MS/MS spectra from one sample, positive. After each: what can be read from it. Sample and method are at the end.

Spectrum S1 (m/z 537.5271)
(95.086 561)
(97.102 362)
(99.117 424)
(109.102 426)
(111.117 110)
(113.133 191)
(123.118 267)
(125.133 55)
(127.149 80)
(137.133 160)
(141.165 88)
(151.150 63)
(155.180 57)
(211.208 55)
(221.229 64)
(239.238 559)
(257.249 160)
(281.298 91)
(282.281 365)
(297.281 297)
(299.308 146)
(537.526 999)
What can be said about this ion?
Tentative formulas, best first: C35H69O3+, score 0.64. The first would be C35H68O3 as [M+H]+. Small ions: 123.118 C9H15+, 109.102 C8H13+, 99.117 C7H15+, 97.102 C7H13+, 95.086 C7H11+. Retention time: 29.0 min.

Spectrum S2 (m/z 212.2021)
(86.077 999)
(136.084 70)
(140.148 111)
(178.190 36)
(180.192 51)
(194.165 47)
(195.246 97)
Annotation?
Ion formula probably C13H26NO+. Some main peaks are unassigned, so the spectrum may be mixed. Retention time: 29.1 min.

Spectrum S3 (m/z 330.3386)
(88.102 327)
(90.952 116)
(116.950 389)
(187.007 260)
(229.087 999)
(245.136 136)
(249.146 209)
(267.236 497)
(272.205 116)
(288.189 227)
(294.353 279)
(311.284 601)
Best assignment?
The ion is C20H44NO2+. Some main peaks are unassigned, so the spectrum may be mixed. Retention time: 29.1 min.

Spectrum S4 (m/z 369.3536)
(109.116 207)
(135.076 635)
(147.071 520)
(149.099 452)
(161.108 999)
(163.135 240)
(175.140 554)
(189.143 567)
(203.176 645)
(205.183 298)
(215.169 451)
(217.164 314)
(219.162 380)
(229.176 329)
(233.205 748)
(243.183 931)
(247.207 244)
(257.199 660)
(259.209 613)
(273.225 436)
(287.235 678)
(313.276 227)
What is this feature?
Ion formula probably C27H45+. This scan alone may not settle the call. Some main peaks are unassigned, so the spectrum may be mixed. Retention time: 29.1 min.

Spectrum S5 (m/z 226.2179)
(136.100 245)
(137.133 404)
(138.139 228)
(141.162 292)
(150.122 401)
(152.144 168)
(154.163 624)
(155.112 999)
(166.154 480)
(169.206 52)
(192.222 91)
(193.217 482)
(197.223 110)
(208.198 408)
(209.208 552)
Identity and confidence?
Ion formula probably C14H28NO+. This scan alone may not settle the call. Some main peaks are unassigned, so the spectrum may be mixed. Retention time: 29.1 min.

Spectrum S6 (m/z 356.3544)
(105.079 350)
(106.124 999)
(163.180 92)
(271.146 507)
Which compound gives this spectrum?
The ion is C22H46NO2+. Some main peaks are unassigned, so the spectrum may be mixed. Retention time: 29.1 min.

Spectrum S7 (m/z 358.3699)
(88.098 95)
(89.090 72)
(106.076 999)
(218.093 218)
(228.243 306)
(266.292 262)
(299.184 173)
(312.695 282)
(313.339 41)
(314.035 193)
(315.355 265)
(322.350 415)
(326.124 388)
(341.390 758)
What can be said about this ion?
The ion is C22H48NO2+. Some main peaks are unassigned, so the spectrum may be mixed. Retention time: 29.1 min.

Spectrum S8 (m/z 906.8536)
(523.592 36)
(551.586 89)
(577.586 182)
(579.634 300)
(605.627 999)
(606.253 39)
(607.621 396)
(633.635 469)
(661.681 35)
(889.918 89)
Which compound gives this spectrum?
Ion formula probably C57H112NO6+. This scan alone may not settle the call. Confidence 0.78. Retention time: 29.1 min.

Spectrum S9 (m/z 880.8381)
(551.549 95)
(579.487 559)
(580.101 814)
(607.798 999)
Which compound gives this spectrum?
Ion formula probably C55H110NO6+. Some main peaks are unassigned, so the spectrum may be mixed. Retention time: 29.2 min.

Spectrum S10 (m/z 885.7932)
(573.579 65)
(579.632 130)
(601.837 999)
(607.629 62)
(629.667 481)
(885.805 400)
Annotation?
The ion is C55H106NaO6+. This scan alone may not settle the call. Retention time: 29.2 min.

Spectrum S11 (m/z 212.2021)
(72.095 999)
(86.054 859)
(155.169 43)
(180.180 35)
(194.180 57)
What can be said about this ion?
Ion formula probably C13H26NO+. Some main peaks are unassigned, so the spectrum may be mixed. Retention time: 29.2 min.

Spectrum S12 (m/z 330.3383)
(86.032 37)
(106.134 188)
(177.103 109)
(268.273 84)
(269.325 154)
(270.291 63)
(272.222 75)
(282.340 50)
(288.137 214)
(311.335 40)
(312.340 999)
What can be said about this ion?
Ion formula probably C20H44NO2+. Some main peaks are unassigned, so the spectrum may be mixed. Retention time: 29.2 min.

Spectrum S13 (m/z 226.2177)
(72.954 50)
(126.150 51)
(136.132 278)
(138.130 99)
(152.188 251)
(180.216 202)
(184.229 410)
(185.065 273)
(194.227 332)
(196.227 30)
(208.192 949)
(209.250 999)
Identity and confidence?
Ion formula probably C14H28NO+. This scan alone may not settle the call. Some main peaks are unassigned, so the spectrum may be mixed. Retention time: 29.2 min.

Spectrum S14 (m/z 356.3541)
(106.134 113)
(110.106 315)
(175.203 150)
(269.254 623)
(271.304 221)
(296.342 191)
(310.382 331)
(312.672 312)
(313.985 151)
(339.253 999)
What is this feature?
Ion formula probably C22H46NO2+. Retention time: 29.3 min.

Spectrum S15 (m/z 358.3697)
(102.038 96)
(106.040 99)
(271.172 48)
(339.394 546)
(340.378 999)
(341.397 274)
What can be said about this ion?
Ion formula probably C22H48NO2+. Some main peaks are unassigned, so the spectrum may be mixed. Retention time: 29.3 min.

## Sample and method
Sample origin: Homo sapiens
Acquired on: LTQ Orbitrap Velos
Material: cells
Time: 48 h
Strain: HEK293T
Treatment: viral protein E plasmid
Dataset: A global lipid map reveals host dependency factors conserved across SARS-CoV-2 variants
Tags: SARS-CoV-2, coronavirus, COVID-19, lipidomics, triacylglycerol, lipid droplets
